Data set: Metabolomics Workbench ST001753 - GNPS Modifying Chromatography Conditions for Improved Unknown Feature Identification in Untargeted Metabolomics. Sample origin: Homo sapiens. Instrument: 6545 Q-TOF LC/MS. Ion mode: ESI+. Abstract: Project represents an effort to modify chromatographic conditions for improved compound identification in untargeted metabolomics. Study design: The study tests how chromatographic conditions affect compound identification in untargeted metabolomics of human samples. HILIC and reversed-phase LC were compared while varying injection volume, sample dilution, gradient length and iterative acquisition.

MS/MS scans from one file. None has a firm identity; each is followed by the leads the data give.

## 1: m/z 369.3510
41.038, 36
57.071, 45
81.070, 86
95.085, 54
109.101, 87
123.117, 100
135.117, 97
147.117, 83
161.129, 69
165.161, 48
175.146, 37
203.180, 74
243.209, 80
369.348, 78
Candidate ion formulas, none certain: C27H45+, score 0.68. Under C27H45+: fragments: 243.209 C18H27+, 203.180 C15H23+, 147.117 C11H15+, 135.117 C10H15+, 123.117 C9H15+, 109.101 C8H13+, 95.085 C7H11+, 81.070 C6H9+, 41.038 C3H5+.

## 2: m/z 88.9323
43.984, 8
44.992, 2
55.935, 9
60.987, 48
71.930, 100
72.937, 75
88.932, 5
Likely inorganic or metal-containing ion.

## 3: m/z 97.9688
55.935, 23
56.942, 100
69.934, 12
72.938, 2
Likely inorganic or metal-containing ion.

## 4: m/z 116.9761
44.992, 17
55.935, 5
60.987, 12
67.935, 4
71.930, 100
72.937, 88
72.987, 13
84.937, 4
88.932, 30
Likely inorganic or metal-containing ion.

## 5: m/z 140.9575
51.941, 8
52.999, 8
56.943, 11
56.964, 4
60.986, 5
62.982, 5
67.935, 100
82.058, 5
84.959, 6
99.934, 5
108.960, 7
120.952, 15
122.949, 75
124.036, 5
Likely inorganic or metal-containing ion.

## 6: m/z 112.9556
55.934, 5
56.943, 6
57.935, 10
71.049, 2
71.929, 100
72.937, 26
Likely inorganic or metal-containing ion.

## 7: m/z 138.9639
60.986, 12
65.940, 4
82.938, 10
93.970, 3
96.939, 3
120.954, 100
Likely inorganic or metal-containing ion.

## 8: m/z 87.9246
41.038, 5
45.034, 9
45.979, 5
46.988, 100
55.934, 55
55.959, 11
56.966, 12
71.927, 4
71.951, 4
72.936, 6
Likely inorganic or metal-containing ion.

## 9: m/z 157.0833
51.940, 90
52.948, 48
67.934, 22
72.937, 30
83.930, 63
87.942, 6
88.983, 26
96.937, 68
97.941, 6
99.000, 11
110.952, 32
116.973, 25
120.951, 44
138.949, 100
Likely inorganic or metal-containing ion.

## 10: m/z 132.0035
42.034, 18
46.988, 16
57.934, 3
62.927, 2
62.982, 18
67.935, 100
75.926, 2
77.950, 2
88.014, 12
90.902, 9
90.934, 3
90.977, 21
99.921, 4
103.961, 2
Likely inorganic or metal-containing ion.

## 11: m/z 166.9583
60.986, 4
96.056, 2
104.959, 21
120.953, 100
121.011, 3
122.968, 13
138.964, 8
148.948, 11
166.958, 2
Likely inorganic or metal-containing ion.

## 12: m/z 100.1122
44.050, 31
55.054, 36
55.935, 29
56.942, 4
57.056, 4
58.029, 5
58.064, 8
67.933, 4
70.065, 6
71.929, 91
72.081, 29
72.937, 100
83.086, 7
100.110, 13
Ion C6H14N+, likely [M+H]+ of C6H13N; structure open. Much of the strong signal is not assigned to this ion.

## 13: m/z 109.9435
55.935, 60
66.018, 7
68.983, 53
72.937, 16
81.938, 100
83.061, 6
Likely inorganic or metal-containing ion.

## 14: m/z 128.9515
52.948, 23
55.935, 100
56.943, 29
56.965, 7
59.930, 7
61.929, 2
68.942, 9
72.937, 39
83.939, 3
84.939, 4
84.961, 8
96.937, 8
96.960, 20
Likely inorganic or metal-containing ion.

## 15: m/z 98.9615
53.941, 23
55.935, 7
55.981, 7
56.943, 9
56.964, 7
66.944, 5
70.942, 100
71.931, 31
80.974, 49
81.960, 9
Likely inorganic or metal-containing ion.

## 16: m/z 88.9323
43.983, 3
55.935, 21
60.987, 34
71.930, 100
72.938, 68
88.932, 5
Likely inorganic or metal-containing ion.

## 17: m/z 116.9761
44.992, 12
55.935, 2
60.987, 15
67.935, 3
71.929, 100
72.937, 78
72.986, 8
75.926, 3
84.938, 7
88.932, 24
Likely inorganic or metal-containing ion.

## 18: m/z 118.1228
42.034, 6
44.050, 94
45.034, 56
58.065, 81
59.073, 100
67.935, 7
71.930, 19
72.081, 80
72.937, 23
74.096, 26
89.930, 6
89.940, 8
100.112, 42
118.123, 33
Likely N,N-Diethylethanolamine, CCN(CC)CCO (C6H15NO, [M+H]+). Class: Organonitrogen compounds.
Candidates for C6H15NO [M+H]+, with the chance of each: 0.79 N,N-Diethylethanolamine, CCN(CC)CCO; 0.21 none of these
Peak assignments: 118.123: C6H16NO+ precursor; 100.112: C6H14N+ (loss of H2O); 74.096: C4H12N+ (loss of C2H4O); 72.081: C4H10N+ (loss of C2H6O); 58.065: C3H8N+ (loss of C3H8O); 45.034: C2H5O+ (loss of C4H11N); 44.050: C2H6N+ (loss of C4H10O); 42.034: C2H4N+ (loss of C4H12O)

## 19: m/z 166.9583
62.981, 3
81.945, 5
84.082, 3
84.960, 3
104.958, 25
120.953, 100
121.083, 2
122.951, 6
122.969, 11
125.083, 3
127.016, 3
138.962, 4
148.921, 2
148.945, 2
Likely inorganic or metal-containing ion.

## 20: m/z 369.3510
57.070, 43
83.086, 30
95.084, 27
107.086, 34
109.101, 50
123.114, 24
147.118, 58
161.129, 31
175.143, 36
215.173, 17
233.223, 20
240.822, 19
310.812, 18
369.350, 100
The ion is C27H45+.

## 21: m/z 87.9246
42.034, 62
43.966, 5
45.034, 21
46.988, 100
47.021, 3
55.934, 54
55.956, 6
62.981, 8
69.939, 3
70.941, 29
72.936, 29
Likely inorganic or metal-containing ion.

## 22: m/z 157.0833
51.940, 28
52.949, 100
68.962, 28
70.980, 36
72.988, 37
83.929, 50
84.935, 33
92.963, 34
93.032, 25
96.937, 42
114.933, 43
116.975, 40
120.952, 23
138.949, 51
Likely inorganic or metal-containing ion.

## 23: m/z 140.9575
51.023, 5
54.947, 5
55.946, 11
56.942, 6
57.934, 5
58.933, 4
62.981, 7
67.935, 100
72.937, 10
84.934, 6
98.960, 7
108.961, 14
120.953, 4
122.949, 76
Likely inorganic or metal-containing ion.

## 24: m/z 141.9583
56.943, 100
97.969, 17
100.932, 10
Likely inorganic or metal-containing ion.

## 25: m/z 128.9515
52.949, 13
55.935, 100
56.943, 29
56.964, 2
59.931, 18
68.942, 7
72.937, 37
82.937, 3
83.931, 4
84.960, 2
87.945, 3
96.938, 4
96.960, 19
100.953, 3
Likely inorganic or metal-containing ion.

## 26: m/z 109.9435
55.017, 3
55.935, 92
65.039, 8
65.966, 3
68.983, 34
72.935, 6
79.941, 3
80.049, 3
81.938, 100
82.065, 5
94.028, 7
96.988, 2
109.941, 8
Likely inorganic or metal-containing ion.

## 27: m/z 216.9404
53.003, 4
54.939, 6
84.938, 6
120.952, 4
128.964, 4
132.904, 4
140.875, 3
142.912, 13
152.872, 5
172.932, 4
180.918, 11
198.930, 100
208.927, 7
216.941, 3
Likely inorganic or metal-containing ion.

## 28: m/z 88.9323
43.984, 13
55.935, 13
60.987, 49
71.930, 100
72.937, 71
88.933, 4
Likely inorganic or metal-containing ion.

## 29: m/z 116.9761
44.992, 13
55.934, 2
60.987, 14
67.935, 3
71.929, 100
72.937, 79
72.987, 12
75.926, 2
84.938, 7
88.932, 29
Likely inorganic or metal-containing ion.
